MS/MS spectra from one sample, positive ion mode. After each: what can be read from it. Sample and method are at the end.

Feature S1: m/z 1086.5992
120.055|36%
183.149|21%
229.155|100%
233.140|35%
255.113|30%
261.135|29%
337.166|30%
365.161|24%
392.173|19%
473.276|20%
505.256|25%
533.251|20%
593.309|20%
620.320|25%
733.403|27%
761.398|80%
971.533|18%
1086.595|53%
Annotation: Low-mass fragments fit 120.055 C6H6N3+. tR 405 s.

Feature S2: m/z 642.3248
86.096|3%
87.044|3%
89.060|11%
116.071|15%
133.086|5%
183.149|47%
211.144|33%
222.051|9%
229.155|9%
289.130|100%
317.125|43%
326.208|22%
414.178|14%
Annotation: Low-mass fragments fit 133.086 C6H13O3+, 116.071 C5H10NO2+, 89.060 C4H9O2+. tR 405 s.

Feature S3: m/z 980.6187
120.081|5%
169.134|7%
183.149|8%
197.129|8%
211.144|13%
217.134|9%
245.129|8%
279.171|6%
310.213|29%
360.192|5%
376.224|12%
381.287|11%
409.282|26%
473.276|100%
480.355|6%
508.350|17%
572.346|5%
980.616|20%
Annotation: Low-mass fragments fit 169.134 C9H17N2O+, 120.081 C8H10N+. tR 406 s.

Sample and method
Sample origin: Escherichia coli
MS platform: Orbitrap ID-X
Preparation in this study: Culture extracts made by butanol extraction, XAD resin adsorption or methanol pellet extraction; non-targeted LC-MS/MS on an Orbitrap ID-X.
Sample metadata: extract: XAD resin; method: Orbitrap ID-X LC-MS/MS; medium: LB
Dataset: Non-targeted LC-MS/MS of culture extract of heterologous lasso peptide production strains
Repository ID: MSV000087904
